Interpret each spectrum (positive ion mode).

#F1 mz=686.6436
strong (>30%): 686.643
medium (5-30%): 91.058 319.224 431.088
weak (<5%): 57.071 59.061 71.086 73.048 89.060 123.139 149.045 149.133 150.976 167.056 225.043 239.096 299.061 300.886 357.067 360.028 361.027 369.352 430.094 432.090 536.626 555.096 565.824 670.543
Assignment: Composition C43H85NNaO3+; not identified further. Another ion of the same compound would help confirm this. Retention time: 720 s.

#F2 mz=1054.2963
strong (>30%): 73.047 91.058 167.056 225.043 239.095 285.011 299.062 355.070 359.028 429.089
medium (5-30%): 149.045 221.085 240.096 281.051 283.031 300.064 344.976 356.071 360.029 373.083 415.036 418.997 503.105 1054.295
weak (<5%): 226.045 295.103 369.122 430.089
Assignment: Likely siloxane background ion. Confidence 0.95. Retention time: 717 s.

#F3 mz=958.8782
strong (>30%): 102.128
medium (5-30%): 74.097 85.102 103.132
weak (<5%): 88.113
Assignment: Fragments with one fitting formula: 102.128 C6H16N+, 85.102 C6H13+, 74.097 C4H12N+. Formula: undetermined. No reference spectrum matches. Retention time: 990 s.

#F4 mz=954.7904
strong (>30%): 102.128 [C6H16N+]
medium (5-30%): 74.097 [C4H12N+] 85.102 [C6H13+] 103.132
Assignment: Best ion formula, uncertain: C63H104NO5+. Another ion of the same compound would help confirm this. Confidence 0.67. Retention time: 740 s.

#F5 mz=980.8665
strong (>30%): 102.128 [C6H16N+]
medium (5-30%): 74.097 [C4H12N+] 85.102 [C6H13+] 88.113 [C5H14N+] 980.870 [C61H115NNaO6+ (precursor)]
Assignment: Best ion formula, uncertain: C61H115NNaO6+. Another ion of the same compound would help confirm this. Confidence 0.87. Retention time: 847 s.

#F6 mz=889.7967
strong (>30%): 81.070 [C6H9+] 88.113 [C5H14N+] 95.086 [C7H11+] 589.519 591.533 [C33H71N2O6+] 603.531 [C34H71N2O6+]
medium (5-30%): 67.055 [C5H7+] 69.071 [C5H9+] 79.055 [C6H7+] 83.086 [C6H11+] 85.102 [C6H13+] 93.071 [C7H9+] 97.102 [C7H13+] 107.086 [C8H11+] 109.102 [C8H13+] 121.102 [C9H13+] 123.117 [C9H15+] 135.117 [C10H15+] 307.210 331.686 590.524 592.538 601.520 602.522
Assignment: Best ion formula, uncertain: C55H105N2O6+. Another ion of the same compound would help confirm this. Confidence 0.61. Retention time: 925 s.

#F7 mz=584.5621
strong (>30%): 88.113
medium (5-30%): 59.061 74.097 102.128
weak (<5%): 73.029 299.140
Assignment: Fragments with one fitting formula: 102.128 C6H16N+, 88.113 C5H14N+, 74.097 C4H12N+. Candidate ion formulas, none certain: C36H74NO4+ (59% of fragment height). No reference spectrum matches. Retention time: 892 s.

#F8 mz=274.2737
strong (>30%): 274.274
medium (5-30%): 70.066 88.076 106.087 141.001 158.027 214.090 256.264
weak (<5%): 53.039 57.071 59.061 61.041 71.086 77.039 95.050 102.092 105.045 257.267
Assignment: Composition C16H36NO2+; not identified further. Retention time: 757 s.

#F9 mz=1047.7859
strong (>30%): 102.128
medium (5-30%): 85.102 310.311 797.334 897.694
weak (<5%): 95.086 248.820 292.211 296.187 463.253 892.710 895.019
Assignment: Fragments with one fitting formula: 102.128 C6H16N+, 85.102 C6H13+. Formula: undetermined. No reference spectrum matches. Retention time: 726 s.

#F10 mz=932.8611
strong (>30%): 74.097 102.128
medium (5-30%): 85.102 [C6H13+] 88.113
weak (<5%): 75.101 81.071 [C6H9+]
Assignment: Best ion formula, uncertain: C59H114NO6+. Confidence 0.80. Retention time: 913 s.

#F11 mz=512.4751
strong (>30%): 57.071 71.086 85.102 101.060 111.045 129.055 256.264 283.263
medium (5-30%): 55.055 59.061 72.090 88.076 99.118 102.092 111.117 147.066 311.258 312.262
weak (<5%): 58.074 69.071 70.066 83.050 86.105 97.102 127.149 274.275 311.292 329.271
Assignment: Composition C32H63O4+; not identified further. The selected precursor is its M+1 isotope peak. Confidence 0.94. Retention time: 796 s.

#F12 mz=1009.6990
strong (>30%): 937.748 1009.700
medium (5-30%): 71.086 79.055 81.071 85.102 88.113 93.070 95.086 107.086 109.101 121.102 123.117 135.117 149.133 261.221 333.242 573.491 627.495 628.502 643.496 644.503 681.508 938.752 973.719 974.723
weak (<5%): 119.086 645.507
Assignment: Fragments with one fitting formula: 149.133 C11H17+, 135.117 C10H15+, 123.117 C9H15+, 121.102 C9H13+, 119.086 C9H11+, 109.101 C8H13+, 107.086 C8H11+, 95.086 C7H11+, 93.070 C7H9+, 88.113 C5H14N+, 85.102 C6H13+, 81.071 C6H9+, 79.055 C6H7+, 71.086 C5H11+. Formula: undetermined. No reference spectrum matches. Retention time: 713 s.

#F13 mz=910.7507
strong (>30%): 67.055 [C5H7+] 81.071 [C6H9+] 93.070 [C7H9+] 95.086 [C7H11+] 599.504 [C39H67O4+] 613.483 [C39H65O5+] 615.496
medium (5-30%): 69.071 [C5H9+] 71.086 [C5H11+] 79.055 [C6H7+] 91.055 [C7H7+] 99.081 [C6H11O+] 105.071 [C8H9+] 107.086 [C8H11+] 109.102 [C8H13+] 119.086 [C9H11+] 121.101 [C9H13+] 123.117 [C9H15+] 131.086 [C10H11+] 133.101 [C10H13+] 135.117 [C10H15+] 147.117 [C11H15+] 277.217 [C18H29O2+] 337.235 597.489 [C39H65O4+] 600.508 614.486 655.491
Assignment: Ion C57H100NO7+, likely [M+NH4]+ of C57H96O7; structure open. Confidence 0.94. Retention time: 684 s.

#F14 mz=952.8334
strong (>30%): 74.097
medium (5-30%): 67.055 [C5H7+] 71.061 79.055 [C6H7+] 81.071 [C6H9+] 83.086 [C6H11+] 85.102 [C6H13+] 88.113 91.055 [C7H7+] 91.929 93.071 [C7H9+] 95.086 [C7H11+] 102.128 107.086 [C8H11+] 109.102 [C8H13+] 119.086 [C9H11+] 653.547 952.822
weak (<5%): 69.071 [C5H9+] 105.070 [C8H9+] 133.102 [C10H13+] 444.355 586.022 604.543 605.549 [C39H73O4+] 606.556 652.533 [C42H70NO4+] 935.795
Assignment: Best ion formula, uncertain: C61H110NO6+. Confidence 0.89. Retention time: 837 s.

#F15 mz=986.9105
strong (>30%): 88.113 102.128
medium (5-30%): 74.097 85.102 [C6H13+] 103.132
Assignment: Best ion formula, uncertain: C63H120NO6+. Confidence 0.65. Retention time: 804 s.

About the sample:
Organism or sample type: Homo sapiens
Material: plasma
Extract: chloroform/methanol (2:1)
Study: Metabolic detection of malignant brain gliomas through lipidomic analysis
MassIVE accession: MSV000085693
